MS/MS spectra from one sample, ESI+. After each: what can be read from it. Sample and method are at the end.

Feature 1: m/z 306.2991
S, > 40 %: 89.0596, 107.0703 [C4H11O3+], 289.2726 [C17H37O3+]
M, 10–40 %: 57.0726, 149.1348, 283.2554, 306.2976 [precursor]
W, ≤ 10 %: 71.0852, 151.0346, 200.0912, 227.2053, 233.2282, 251.2386, 264.1299, 283.1211, 283.1638, 283.2066, 283.2736
ID: Best ion formula, uncertain: C17H40NO3+. A better scan would help confirm this. Observed at 136 s.
Ranked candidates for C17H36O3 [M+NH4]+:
2-(2-tridecoxyethoxy)ethanol, CCCCCCCCCCCCCOCCOCCO 13%
not listed 87%

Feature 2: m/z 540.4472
S, > 40 %: 327.2023 [C14H31O8+], 524.3724, 540.4485 [precursor]
M, 10–40 %: 133.0856, 184.0731 [C9H12O4+•]
W, ≤ 10 %: 89.0599, 177.1116, 221.1376, 239.1471, 283.1761, 341.3058, 492.3457, 506.3614, 523.4190 [C28H59O8+]
ID: Likely formula C28H58O8 ([M+NH4]+, ion C28H62NO8+). Observed at 139 s.
Ranked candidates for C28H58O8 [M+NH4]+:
CCCCCCCCCCCCCCOCCOCCOCCOCCOCCOCCOCCO 41%
CCCCCCCCCCCCC(C)OCCOCCOCCOCCOCCOCCOCCO (in silico) 6%
not listed 53%

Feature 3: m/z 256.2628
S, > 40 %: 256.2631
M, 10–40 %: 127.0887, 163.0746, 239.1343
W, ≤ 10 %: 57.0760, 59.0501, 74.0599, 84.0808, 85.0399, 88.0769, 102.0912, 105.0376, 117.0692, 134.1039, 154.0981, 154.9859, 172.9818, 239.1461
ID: Fragments with one fitting formula: 84.0808 C5H10N+, 74.0599 C3H8NO+, 59.0501 C3H7O+. Often a marker: 84.0808 (lysine or pipecolate immonium); isomers are possible. No confident formula. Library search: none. Observed at 146 s.

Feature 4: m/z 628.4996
S, > 40 %: 628.4996 [precursor]
M, 10–40 %: 415.2540 [C18H39O10+], 531.2748
W, ≤ 10 %: 89.0599 [C4H9O2+], 133.0853 [C6H13O3+], 177.1116 [C8H17O4+], 221.1375 [C10H21O5+], 265.1628, 327.2017 [C14H31O8+], 371.2281 [C16H35O9+], 397.2009, 411.1809, 428.3687, 487.2281, 487.3544, 531.3796, 611.4672, 626.5026
ID: Likely formula C32H66O10 ([M+NH4]+, ion C32H70NO10+). Observed at 135 s.
Ranked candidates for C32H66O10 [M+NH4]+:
CCCCCCCCCCCCCCOCCOCCOCCOCCOCCOCCOCCOCCOCCO 21%
CCCCCCCCCCCCC(C)OCCOCCOCCOCCOCCOCCOCCOCCOCCO (in silico) 3%
not listed 76%

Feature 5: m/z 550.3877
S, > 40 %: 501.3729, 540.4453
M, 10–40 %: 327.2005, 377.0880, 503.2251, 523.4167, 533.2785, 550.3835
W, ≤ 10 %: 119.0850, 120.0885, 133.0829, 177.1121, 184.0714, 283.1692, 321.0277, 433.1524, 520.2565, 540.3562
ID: Best ion formula, uncertain: C28H57NO7P+. Much of the strong signal is not assigned to this ion. Observed at 150 s.

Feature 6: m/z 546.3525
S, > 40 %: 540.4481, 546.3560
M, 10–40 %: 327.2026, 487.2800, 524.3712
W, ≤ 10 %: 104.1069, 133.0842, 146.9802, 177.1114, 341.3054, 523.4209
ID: Likely formula C26H54NO7P ([M+Na]+, ion C26H54NNaO7P+). Observed at 139 s.

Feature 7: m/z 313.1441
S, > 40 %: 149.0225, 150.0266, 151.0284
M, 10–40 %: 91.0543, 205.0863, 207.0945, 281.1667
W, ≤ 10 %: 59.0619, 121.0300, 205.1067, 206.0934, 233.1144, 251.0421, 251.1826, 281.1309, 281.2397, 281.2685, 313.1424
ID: Likely Benzyl butyl phthalate, CCCCOC(=O)c1ccccc1C(=O)OCc1ccccc1 or a close isomer (C19H20O4, [M+H]+). Much of the strong signal is not assigned to this ion. Observed at 149 s.

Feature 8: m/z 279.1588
S, > 40 %: 149.0227 [C8H5O3+]
M, 10–40 %: 205.0854 [C12H13O3+], 279.1594 [precursor]
W, ≤ 10 %: 121.0285 [C7H5O2+]
ID: [M+H]+ of C16H22O4; a weak lead is Dibutyl phthalate, CCCCOC(=O)c1ccccc1C(=O)OCCCC or something close to it. Class: Benzene and substituted derivatives. Observed at 141 s.
Ranked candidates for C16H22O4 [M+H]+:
Dibutyl phthalate, CCCCOC(=O)c1ccccc1C(=O)OCCCC 36%
Octyl hydrogen phthalate, CCCCCCCCOC(=O)c1ccccc1C(=O)O 8%
Butyl isobutyl phthalate, CCCCOC(=O)c1ccccc1C(=O)OCC(C)C 7%
Diisobutyl phthalate, CC(C)COC(=O)c1ccccc1C(=O)OCC(C)C 6%
not listed 43%

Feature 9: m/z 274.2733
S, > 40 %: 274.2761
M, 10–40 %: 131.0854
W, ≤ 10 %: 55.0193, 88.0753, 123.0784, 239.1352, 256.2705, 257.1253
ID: Fragments with one fitting formula: 88.0753 C4H10NO+. No confident formula. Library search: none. Observed at 138 s.

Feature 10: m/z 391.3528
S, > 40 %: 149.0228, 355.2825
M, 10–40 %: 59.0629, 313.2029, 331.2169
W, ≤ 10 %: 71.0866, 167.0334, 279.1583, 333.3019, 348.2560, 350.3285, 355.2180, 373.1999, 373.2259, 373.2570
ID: Best ion formula, uncertain: C21H47N2O4+. This ion alone may not settle the call. Much of the strong signal is not assigned to this ion. Observed at 137 s.

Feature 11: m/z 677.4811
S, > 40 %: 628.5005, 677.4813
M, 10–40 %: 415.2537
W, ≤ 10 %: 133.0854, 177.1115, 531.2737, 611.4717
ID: Best ion formula, uncertain: C34H70NaO11+. This ion alone may not settle the call. Much of the strong signal is not assigned to this ion. Observed at 135 s.

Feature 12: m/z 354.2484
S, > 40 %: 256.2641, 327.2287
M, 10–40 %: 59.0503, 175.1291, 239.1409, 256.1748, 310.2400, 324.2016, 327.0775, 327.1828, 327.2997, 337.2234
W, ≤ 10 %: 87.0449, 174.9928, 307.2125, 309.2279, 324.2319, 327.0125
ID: Best ion formula, uncertain: C16H36NO7+. This spectrum alone may not be enough to confirm it. Much of the strong signal is not assigned to this ion. Observed at 146 s.

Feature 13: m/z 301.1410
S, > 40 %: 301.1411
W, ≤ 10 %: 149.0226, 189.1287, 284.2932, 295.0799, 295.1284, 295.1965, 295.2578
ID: Composition C16H22NaO4+; not identified further. A better scan would help confirm this. Observed at 134 s.

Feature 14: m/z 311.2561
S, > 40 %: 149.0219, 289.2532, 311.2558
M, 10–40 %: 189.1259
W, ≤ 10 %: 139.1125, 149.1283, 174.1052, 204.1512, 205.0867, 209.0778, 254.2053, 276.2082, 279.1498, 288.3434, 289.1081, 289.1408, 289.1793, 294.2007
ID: Best ion formula, uncertain: C17H36NaO3+. This ion alone may not settle the call. Observed at 142 s.

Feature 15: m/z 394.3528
S, > 40 %: 195.1224 [C8H19O5+], 301.1414, 301.2106, 377.3279 [C21H45O5+]
M, 10–40 %: 89.0601, 133.0849, 313.2048, 394.3536 [precursor]
W, ≤ 10 %: 151.0966, 177.1109, 295.1999, 331.2170
ID: Likely formula C21H44O5 ([M+NH4]+, ion C21H48NO5+). Class: Organooxygen compounds. Observed at 134 s.
Ranked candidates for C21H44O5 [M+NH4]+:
2-[2-[2-(2-tridecoxyethoxy)ethoxy]ethoxy]ethanol, CCCCCCCCCCCCCOCCOCCOCCOCCO 25%
2-[2-[2-[2-(11-methyldodecoxy)ethoxy]ethoxy]ethoxy]ethanol, CC(C)CCCCCCCCCCOCCOCCOCCOCCO 3%
not listed 72%

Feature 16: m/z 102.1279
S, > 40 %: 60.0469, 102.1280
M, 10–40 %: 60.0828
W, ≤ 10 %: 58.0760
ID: Best ion formula, uncertain: C6H16N+. Much of the strong signal is not assigned to this ion. Observed at 143 s.

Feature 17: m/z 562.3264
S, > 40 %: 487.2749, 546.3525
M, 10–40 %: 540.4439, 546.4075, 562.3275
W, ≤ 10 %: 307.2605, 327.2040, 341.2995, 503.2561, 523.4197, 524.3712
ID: Best ion formula, uncertain: C26H54KNO7P+. This ion alone may not settle the call. Much of the strong signal is not assigned to this ion. Observed at 140 s.

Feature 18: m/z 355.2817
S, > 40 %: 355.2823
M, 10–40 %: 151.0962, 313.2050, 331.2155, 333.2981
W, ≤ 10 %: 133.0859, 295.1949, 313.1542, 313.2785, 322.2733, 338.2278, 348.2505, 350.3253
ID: Best ion formula, uncertain: C19H40NaO4+. Observed at 137 s.

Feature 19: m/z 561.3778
S, > 40 %: 487.2786, 546.3547
M, 10–40 %: 540.4414, 561.3723 [precursor]
W, ≤ 10 %: 327.2022 [C14H31O8+], 341.3043 [C21H41O3+], 523.4270, 524.3668
ID: Likely formula C28H58O8 ([M+K]+, ion C28H58KO8+). This ion alone may not settle the call. Observed at 139 s.

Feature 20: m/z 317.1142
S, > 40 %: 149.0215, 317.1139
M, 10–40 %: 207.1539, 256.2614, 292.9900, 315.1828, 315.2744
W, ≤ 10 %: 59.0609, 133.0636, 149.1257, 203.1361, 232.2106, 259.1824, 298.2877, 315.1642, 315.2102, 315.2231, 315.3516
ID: Composition C16H22KO4+; not identified further. A better scan would help confirm this. Observed at 144 s.

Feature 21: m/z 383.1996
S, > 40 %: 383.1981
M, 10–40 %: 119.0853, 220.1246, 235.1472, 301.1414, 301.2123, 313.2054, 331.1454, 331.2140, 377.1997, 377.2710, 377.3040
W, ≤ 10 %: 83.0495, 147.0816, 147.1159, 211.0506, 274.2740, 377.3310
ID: Fragments with one fitting formula: 147.1159 C11H15+, 119.0853 C9H11+, 83.0495 C5H7O+. No confident formula. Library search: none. Observed at 139 s.

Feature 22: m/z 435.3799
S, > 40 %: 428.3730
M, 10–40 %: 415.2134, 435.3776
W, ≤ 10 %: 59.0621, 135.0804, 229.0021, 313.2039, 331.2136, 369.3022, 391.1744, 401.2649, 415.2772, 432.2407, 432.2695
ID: Composition C23H51N2O5+; not identified further. This ion alone may not settle the call. Much of the strong signal is not assigned to this ion. Observed at 134 s.

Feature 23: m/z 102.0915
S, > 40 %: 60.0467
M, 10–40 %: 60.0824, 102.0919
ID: Best ion formula, uncertain: C5H12NO+. Much of the strong signal is not assigned to this ion. Observed at 133 s.

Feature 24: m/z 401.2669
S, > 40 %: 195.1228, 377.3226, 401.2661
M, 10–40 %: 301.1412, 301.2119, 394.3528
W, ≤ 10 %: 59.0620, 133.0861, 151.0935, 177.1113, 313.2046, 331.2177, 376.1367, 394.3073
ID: Best ion formula, uncertain: C23H38NaO4+. This ion alone may not settle the call. Observed at 134 s.

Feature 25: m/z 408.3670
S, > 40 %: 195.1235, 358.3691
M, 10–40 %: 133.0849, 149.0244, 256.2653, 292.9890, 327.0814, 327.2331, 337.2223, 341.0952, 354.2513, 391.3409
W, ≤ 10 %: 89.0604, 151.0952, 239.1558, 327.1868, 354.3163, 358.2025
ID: Mass differences fit NH3 to 391.3409. Fragments with one fitting formula: 89.0604 C4H9O2+. No confident formula. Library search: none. Observed at 147 s.

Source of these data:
Species: Mus musculus
Sample metadata: sex: male; material: retinal tissue; time: 1 year old; method: QTOF positive mode
Study: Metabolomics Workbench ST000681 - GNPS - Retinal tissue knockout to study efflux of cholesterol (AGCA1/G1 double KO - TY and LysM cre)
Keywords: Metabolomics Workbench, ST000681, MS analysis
